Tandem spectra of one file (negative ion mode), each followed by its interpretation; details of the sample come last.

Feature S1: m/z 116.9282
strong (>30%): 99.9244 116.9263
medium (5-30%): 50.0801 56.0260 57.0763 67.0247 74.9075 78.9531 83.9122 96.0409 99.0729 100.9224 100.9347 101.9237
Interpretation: Reads as inorganic or metal-containing ion. This scan alone may not settle the call. Retention time: 9.8 min. Energy setting: 15.

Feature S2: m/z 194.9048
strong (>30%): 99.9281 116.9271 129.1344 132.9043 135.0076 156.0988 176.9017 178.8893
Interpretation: Reads as inorganic or metal-containing ion. This scan alone may not settle the call. The spectrum may be mixed. Retention time: 8.6 min. Energy setting: 15.

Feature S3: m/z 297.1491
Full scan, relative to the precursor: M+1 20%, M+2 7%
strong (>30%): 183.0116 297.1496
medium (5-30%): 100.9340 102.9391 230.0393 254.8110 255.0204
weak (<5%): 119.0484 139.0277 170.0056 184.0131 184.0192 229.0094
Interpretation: Ion formula probably C19H21O3-. This scan alone may not settle the call. Much of the strong signal is not assigned to this ion. Retention time: 10.8 min. Energy setting: 15.

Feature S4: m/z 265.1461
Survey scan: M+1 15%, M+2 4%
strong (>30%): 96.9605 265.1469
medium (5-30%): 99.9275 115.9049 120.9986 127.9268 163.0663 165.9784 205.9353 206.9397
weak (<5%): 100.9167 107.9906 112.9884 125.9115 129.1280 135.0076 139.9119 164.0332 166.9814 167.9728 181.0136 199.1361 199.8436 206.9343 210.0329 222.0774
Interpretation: Ion formula probably C12H25O4S-. This scan alone may not settle the call. Retention time: 10.0 min. Energy setting: 15.

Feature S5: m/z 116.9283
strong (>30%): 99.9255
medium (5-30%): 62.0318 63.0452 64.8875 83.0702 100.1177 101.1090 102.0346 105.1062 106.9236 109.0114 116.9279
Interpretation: Reads as inorganic or metal-containing ion. This scan alone may not settle the call. Retention time: 9.7 min. Energy setting: 15.

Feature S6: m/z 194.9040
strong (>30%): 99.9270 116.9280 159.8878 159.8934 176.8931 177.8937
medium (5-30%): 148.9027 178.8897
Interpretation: Reads as inorganic or metal-containing ion. This scan alone may not settle the call. The spectrum may be mixed. Retention time: 8.9 min. Energy setting: 15.

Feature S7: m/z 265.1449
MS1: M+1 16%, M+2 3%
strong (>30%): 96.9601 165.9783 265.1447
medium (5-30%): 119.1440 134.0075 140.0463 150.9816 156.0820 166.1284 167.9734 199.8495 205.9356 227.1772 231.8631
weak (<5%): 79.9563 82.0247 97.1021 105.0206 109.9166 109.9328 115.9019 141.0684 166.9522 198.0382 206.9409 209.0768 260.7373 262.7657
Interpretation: Formula: undetermined. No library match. Retention time: 10.5 min. Energy setting: 15.

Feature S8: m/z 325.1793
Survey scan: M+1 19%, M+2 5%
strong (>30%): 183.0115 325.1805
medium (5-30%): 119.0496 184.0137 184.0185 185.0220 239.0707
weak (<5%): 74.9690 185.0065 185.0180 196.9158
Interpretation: Probably not a sample metabolite as such: iron adduct ion, FeC12H33N2O4-. Retention time: 8.5 min. Energy setting: 15.

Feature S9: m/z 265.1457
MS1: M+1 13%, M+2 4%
strong (>30%): 96.9601 [HO4S- (loss of C12H24)] 265.1458 [C12H25O4S- (precursor)]
medium (5-30%): 95.9509 99.9254 205.9339
weak (<5%): 98.9556 115.9034 121.0536 136.0365 159.8912 164.0334
Interpretation: Ion C12H25O4S-, likely [M-H]- of C12H26O4S; structure open. Class: Organic sulfuric acids and derivatives. This scan alone may not settle the call. Retention time: 10.2 min. Energy setting: 15.
Chance of each structure for C12H26O4S [M-H]-: Dodecyl sulfate, CCCCCCCCCCCCOS(=O)(=O)O 0.25; 7-methylundecyl hydrogen sulfate, CCCCC(C)CCCCCCOS(=O)(=O)O 0.11; 5-methylundecyl hydrogen sulfate, CCCCCCC(C)CCCCOS(=O)(=O)O 0.10; 6-methylundecyl hydrogen sulfate, CCCCCC(C)CCCCCOS(=O)(=O)O 0.07; 8-methylundecyl hydrogen sulfate, CCCC(C)CCCCCCCOS(=O)(=O)O 0.04; none of these 0.43

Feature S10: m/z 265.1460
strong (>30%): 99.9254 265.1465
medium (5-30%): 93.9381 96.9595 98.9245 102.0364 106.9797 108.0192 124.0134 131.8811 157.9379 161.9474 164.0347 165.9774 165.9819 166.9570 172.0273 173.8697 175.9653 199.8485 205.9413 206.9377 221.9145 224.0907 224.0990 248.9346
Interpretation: Ion formula probably C12H25O4S-. This scan alone may not settle the call. Much of the strong signal is not assigned to this ion. The spectrum may be mixed. Retention time: 10.0 min. Energy setting: 15.

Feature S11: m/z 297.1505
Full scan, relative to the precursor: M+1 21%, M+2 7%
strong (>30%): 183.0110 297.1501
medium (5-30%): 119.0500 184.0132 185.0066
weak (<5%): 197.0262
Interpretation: Formula candidates: C16H22FO4- (55% of fragment height); C16H25O3S- (52% of fragment height). The first would be C16H23FO4 as [M-H]-. Assuming C16H22FO4-: main product ions: 197.0262 C9H6FO4-, 183.0110 C8H4FO4-, 119.0500 C8H7O-. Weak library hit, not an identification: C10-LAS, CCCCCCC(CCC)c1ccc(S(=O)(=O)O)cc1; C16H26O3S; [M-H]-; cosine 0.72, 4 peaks. Retention time: 10.2 min. Energy setting: 15.

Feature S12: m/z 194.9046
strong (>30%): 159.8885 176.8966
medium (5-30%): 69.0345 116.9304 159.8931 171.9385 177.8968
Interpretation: Reads as inorganic or metal-containing ion. The spectrum may be mixed. Retention time: 9.2 min. Energy setting: 15.

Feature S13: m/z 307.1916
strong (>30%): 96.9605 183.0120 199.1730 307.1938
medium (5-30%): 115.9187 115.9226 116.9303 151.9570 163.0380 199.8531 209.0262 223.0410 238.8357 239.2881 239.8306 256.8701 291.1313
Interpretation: Ion formula probably C18H27O4-. This scan alone may not settle the call. Much of the strong signal is not assigned to this ion. The spectrum may be mixed. Retention time: 9.6 min. Energy setting: 15.

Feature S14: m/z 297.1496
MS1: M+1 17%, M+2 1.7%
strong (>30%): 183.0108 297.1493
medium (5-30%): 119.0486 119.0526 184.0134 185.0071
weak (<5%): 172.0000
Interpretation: Ion formula probably C19H21O3-. This scan alone may not settle the call. Much of the strong signal is not assigned to this ion. Retention time: 10.6 min. Energy setting: 15.

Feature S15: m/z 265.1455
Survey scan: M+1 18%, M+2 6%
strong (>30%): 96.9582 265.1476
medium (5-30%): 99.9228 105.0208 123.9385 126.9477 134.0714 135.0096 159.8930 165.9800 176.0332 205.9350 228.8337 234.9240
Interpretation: Ion formula probably C12H25O4S-. This scan alone may not settle the call. Retention time: 9.3 min. Energy setting: 15.

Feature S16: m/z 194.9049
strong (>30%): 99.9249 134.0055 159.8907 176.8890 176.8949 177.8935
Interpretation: Reads as inorganic or metal-containing ion. This scan alone may not settle the call. Retention time: 8.5 min. Energy setting: 15.

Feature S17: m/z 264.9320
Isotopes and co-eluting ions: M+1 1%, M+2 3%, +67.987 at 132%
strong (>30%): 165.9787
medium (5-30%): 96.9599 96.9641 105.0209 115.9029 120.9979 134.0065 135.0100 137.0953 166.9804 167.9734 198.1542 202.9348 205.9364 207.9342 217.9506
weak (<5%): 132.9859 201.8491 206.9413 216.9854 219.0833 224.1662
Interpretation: Reads as inorganic or metal-containing ion. Retention time: 11.1 min. Energy setting: 15.

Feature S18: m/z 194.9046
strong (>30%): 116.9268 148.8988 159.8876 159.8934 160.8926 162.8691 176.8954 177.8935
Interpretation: Reads as inorganic or metal-containing ion. This scan alone may not settle the call. The spectrum may be mixed. Retention time: 8.8 min. Energy setting: 15.

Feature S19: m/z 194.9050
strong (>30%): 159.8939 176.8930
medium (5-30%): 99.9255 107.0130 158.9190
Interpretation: Probably not a sample metabolite as such: iron adduct ion, FeC2H3O5S-. The spectrum may be mixed. Retention time: 9.1 min. Energy setting: 15.

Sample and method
Acquired on: Waters SYNAPT G2-S
